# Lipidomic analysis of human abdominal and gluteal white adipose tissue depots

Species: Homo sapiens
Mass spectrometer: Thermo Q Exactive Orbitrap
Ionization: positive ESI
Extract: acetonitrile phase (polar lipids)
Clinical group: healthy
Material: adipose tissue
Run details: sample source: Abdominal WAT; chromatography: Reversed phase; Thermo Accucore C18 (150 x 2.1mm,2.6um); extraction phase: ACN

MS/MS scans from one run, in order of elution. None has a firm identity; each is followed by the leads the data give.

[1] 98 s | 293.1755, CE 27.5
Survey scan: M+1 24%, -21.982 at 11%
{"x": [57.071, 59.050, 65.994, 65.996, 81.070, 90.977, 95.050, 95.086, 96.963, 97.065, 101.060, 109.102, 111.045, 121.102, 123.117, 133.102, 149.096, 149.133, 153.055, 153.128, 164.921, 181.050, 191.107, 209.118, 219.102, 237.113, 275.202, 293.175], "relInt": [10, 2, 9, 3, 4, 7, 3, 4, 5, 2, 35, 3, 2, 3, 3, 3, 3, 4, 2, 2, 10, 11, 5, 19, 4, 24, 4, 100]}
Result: Likely formula C17H24O4 ([M+H]+, ion C17H25O4+). Confidence 0.80.
Peak formulas, by exact mass: 293.175 = C17H25O4+ precursor; 237.113 = C13H17O4+; 219.102 = C13H15O3+; 209.118 = C12H17O3+; 191.107 = C12H15O2+; 181.050 = C9H9O4+; 153.128 = C10H17O+; 153.055 = C8H9O3+; 149.133 = C11H17+; 149.096 = C10H13O+; 133.102 = C10H13+; 123.117 = C9H15+; 121.102 = C9H13+; 111.045 = C6H7O2+; 109.102 = C8H13+; 101.060 = C5H9O2+; 97.065 = C6H9O+; 95.086 = C7H11+; 95.050 = C6H7O+; 81.070 = C6H9+; 59.050 = C3H7O+; 57.071 = C4H9+

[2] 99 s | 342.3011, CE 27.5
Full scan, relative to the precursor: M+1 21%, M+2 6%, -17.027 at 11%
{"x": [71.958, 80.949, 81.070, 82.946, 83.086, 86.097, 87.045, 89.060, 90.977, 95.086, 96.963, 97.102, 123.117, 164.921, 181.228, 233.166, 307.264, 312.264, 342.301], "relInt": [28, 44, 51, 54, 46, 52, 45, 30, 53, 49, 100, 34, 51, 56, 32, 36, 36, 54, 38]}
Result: Tentative composition C20H40NO3+.

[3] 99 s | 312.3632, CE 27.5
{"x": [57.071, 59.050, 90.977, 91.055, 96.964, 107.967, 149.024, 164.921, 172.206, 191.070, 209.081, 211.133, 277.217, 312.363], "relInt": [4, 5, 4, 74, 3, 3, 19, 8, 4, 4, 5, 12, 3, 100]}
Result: Tentative composition C21H46N+. This spectrum alone may not be enough to confirm it. The spectrum may be mixed.

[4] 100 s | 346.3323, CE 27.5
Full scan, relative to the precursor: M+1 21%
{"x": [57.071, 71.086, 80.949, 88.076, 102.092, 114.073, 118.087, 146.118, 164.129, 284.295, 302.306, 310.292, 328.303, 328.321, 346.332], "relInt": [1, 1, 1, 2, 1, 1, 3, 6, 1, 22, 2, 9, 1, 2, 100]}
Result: Likely formula C20H43NO3 ([M+H]+, ion C20H44NO3+). Confidence 0.85.
Structure candidates for C20H43NO3 [M+H]+, most likely first: CCCCCCCCCCCCCOCCCN(CCO)CCO (in silico) (0.12); CC(C)CCCCCCCCCCOCCCN(CCO)CCO (0.09); something else (0.79)
Peak formulas, by exact mass: 346.332 = C20H44NO3+ precursor; 328.321 = C20H42NO2+; 302.306 = C18H40NO2+; 284.295 = C18H38NO+; 164.129 = C7H18NO3+; 146.118 = C7H16NO2+; 118.087 = C5H12NO2+; 102.092 = C5H12NO+; 88.076 = C4H10NO+

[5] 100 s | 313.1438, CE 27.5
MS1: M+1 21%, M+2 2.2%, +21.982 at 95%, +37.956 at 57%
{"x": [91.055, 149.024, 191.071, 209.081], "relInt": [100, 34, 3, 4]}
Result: [M+H]+ of C19H20O4; probably Benzyl butyl phthalate, CCCCOC(=O)c1ccccc1C(=O)OCc1ccccc1 or a near isomer. Confidence 0.83.
Structure candidates for C19H20O4 [M+H]+, most likely first: Benzyl butyl phthalate, CCCCOC(=O)c1ccccc1C(=O)OCc1ccccc1 (0.83); something else (0.17)
Peak formulas, by exact mass: 209.081 = C11H13O4+; 149.024 = C8H5O3+; 91.055 = C7H7+

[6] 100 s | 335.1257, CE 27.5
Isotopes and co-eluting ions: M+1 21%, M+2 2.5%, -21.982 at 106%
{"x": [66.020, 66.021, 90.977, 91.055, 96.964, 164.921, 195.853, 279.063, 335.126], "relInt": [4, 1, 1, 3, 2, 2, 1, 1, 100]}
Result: Tentative composition C19H20NaO4+.

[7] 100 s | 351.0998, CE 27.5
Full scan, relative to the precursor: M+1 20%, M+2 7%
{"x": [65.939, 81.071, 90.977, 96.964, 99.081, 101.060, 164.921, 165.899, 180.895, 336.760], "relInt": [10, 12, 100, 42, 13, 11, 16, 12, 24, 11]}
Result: Composition C19H20KO4+; not identified further. This ion alone may not settle the call. Some main peaks are unassigned, so the spectrum may be mixed.

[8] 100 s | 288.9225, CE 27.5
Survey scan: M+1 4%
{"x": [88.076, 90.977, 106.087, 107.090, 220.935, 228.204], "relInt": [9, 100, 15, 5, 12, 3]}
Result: Likely inorganic or metal-containing ion. Confidence 0.80.
